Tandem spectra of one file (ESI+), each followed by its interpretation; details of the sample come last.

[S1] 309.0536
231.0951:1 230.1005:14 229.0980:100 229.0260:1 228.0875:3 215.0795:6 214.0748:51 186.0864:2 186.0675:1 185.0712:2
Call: Ranked ion formulas (unconfirmed): C13H13N2O5S+ 0.67; C14H15ClN2O2P+ 0.26. Top candidate: [M+H]+ of C13H12N2O5S. Mass differences fit SO3 to 229.0980. Retention 2.6 min.

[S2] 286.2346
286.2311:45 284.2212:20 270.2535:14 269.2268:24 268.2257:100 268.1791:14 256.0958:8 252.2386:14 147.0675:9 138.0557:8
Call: Likely formula C16H31NO3 ([M+H]+, ion C16H32NO3+). This scan alone may not settle the call. (p = 0.71). Retention 2.9 min.
Annotated peaks: 268.2257 = C16H30NO2+

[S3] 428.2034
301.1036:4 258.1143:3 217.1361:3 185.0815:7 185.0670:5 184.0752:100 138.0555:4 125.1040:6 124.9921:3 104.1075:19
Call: Probably LPC 9:1;O2, C17H34NO9P, as [M+H]+. (p = 0.73). Retention 2.9 min.
Annotated peaks: 104.1075 = C5H14NO+; 184.0752 = C12H10NO+

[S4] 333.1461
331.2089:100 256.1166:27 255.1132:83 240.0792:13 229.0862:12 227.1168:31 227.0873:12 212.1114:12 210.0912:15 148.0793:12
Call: Tentative composition C17H21N2O5+. This scan alone may not settle the call. Retention 3.6 min.

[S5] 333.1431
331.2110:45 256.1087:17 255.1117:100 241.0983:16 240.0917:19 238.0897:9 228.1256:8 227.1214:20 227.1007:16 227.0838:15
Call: Tentative composition C17H21N2O5+. This ion alone may not settle the call. (p = 0.74). Retention 3.7 min.
Annotated peaks: 227.1007 = C10H15N2O4+; 241.0983 = C14H13N2O2+; 255.1117 = C15H15N2O2+

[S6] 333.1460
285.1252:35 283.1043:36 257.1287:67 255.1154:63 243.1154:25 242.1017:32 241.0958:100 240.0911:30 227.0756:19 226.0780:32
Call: Tentative composition C17H21N2O5+. This ion alone may not settle the call. Retention 3.7 min.

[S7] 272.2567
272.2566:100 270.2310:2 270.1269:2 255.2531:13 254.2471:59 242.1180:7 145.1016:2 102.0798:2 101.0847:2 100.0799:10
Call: Likely formula C16H33NO2 ([M+H]+, ion C16H34NO2+). This scan alone may not settle the call. (p = 0.73). Retention 4.0 min.
Annotated peaks: 254.2471 = C16H32NO+; 272.2566 = C16H34NO2+ precursor

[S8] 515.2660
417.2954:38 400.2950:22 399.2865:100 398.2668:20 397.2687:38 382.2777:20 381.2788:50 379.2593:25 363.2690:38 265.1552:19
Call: The ion is C26H43O8S+. Class: Steroids and steroid derivatives. (p = 0.92). Retention 4.1 min.
Annotated peaks: 363.2690 = C23H39OS+; 381.2788 = C23H41O2S+; 417.2954 = C26H41O4+

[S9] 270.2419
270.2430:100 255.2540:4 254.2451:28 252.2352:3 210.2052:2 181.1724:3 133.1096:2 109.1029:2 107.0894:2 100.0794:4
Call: Tentative composition C16H32NO2+. Retention 4.1 min.

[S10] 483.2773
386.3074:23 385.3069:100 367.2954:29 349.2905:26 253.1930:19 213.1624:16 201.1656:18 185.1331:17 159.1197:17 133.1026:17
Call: Likely formula C26H46O8S ([M+H-2H2O]+, ion C26H43O6S+). Class: Steroids and steroid derivatives. (p = 0.89). Retention 4.2 min.
Annotated peaks: 159.1197 = C9H19S+; 185.1331 = C14H17+; 201.1656 = C12H25S+; 213.1624 = C16H21+; 253.1930 = C19H25+; 349.2905 = C23H41S+; 385.3069 = C26H41O2+

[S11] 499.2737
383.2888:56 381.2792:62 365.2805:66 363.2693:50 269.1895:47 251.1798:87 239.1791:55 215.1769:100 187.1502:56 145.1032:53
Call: The ion is C26H43O7S+. Class: Steroids and steroid derivatives. This scan alone may not settle the call. (p = 0.96). Retention 4.3 min.
Annotated peaks: 145.1032 = C8H17S+; 187.1502 = C11H23S+; 239.1791 = C18H23+; 251.1798 = C19H23+; 269.1895 = C19H25O+; 363.2693 = C23H39OS+; 381.2792 = C23H41O2S+

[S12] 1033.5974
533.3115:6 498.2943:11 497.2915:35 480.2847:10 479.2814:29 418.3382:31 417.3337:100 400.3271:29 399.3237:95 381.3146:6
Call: The ion is C52H91N2O14S2+. What was isolated is the M+2 isotope of that ion. (p = 0.91). Retention 4.5 min.

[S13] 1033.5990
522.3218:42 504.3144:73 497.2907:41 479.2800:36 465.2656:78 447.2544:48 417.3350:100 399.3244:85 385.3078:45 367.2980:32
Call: The ion is C52H91N2O14S2+. What was isolated is the M+2 isotope of that ion. (p = 0.92). Retention 4.6 min.

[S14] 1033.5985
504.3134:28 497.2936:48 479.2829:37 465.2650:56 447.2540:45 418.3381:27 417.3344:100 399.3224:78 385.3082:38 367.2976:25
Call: Tentative composition C52H91N2O14S2+. What was isolated is the M+2 isotope of that ion. (p = 0.57). Retention 4.7 min.

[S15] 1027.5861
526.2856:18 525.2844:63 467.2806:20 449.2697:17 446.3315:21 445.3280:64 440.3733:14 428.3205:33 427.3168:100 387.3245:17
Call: Tentative composition C52H92NaO14S2+. (p = 0.68). Retention 4.8 min.

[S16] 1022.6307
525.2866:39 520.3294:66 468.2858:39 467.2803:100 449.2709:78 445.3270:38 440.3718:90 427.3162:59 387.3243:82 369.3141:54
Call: Likely formula C26H46O7S ([2M+NH4]+, ion C52H96NO14S2+). This ion alone may not settle the call. (p = 0.75). Retention 4.8 min.
Annotated peaks: 369.3141 = C26H41O+; 387.3243 = C26H43O2+; 427.3162 = C28H43O3+; 440.3718 = C26H50NO4+; 445.3270 = C28H45O4+

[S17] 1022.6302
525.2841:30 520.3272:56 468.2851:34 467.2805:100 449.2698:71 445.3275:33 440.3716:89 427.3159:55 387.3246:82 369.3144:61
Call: Likely formula C26H46O7S ([2M+NH4]+, ion C52H96NO14S2+). Class: Steroids and steroid derivatives. This ion alone may not settle the call. (p = 0.83). Retention 4.8 min.
Annotated peaks: 387.3246 = C26H43O2+; 427.3159 = C28H43O3+; 440.3716 = C26H50NO4+; 445.3275 = C28H45O4+

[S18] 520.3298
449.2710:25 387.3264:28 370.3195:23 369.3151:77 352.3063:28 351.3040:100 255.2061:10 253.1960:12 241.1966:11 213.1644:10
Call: Tentative composition C26H50NO7S+. (p = 0.58). Retention 4.8 min.
Annotated peaks: 213.1644 = C16H21+; 369.3151 = C23H45OS+; 387.3264 = C23H47O2S+; 449.2710 = C26H41O4S+

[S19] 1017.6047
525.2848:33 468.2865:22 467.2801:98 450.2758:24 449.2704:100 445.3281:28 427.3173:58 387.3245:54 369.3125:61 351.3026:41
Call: Tentative composition C52H93N2O13S2+. This ion alone may not settle the call. (p = 0.53). Retention 4.9 min.
Annotated peaks: 468.2865 = C32H38NO2+

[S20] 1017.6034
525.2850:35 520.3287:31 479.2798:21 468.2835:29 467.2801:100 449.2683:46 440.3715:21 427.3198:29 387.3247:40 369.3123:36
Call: Tentative composition C52H93N2O13S2+. This ion alone may not settle the call. (p = 0.50). Retention 4.9 min.
Annotated peaks: 440.3715 = C26H50NO4+

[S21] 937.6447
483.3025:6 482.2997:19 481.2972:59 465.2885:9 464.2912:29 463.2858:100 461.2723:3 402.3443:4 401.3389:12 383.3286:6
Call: Tentative composition C54H90NaO11+. This ion alone may not settle the call. (p = 0.72). Retention 5.3 min.

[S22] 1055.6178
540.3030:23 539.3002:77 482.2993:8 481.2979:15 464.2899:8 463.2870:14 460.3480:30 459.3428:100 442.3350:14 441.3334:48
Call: Tentative composition C54H96NaO14S2+. (p = 0.65). Retention 5.3 min.

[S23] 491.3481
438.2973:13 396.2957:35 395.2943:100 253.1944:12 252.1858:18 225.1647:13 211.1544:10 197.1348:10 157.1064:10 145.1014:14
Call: Low-mass fragments fit 145.1014 C11H13+. Retention 5.4 min.

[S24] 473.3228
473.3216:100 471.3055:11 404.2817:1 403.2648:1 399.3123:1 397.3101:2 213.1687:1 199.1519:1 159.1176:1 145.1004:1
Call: The ion is C27H46NaO5+. Retention 5.8 min.

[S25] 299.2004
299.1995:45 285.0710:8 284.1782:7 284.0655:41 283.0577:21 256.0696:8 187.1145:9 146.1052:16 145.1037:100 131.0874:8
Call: Tentative composition C20H27O2+. Some main peaks are unassigned, so the spectrum may be mixed. Retention 5.9 min.

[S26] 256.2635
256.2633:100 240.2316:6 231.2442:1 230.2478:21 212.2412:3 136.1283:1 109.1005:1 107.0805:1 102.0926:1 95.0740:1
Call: Tentative composition C16H34NO+. (p = 0.70). Retention 6.0 min.
Annotated peaks: 102.0926 = C5H12NO+; 230.2478 = C14H32NO+; 240.2316 = C15H30NO+; 256.2633 = C16H34NO+ precursor

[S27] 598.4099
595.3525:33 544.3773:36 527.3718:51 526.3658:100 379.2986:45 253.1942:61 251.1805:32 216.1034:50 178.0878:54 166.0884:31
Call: Ranked ion formulas (unconfirmed): C33H60NO6S+ 0.09. Mass differences fit 3 H2O to 544.3773. Retention 6.3 min.

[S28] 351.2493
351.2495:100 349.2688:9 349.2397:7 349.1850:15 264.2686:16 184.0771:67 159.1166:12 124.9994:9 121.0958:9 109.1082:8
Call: Low-mass fragments fit 159.1166 C12H15+, 121.0958 C4H13N2O2+. Retention 6.3 min.

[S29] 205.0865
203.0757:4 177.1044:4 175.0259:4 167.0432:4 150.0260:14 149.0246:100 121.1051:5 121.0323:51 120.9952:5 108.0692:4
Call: [M+H-H2O]+ of C12H14O4, probably Monobutyl phthalate, CCCCOC(=O)c1ccccc1C(=O)O. Class: Benzene and substituted derivatives. This scan alone may not settle the call. (p = 0.74). Retention 6.4 min.
Annotated peaks: 149.0246 = C8H5O3+ from *C(=O)c1ccccc1C(=O)O
Ranked candidates for C12H14O4 [M+H-H2O]+: Monobutyl phthalate, CCCCOC(=O)c1ccccc1C(=O)O: 74%; something else: 26%

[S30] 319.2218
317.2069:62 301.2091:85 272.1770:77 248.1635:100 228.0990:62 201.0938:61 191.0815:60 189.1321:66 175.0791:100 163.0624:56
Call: The ion is C18H32NaO3+. This ion alone may not settle the call. Retention 6.4 min.

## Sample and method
Source given for the study: animalia
Mass spectrometer: maXis
Preparation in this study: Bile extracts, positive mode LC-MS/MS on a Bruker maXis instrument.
Sample: method: positive mode LC-MS/MS, maXis; material: bile
Data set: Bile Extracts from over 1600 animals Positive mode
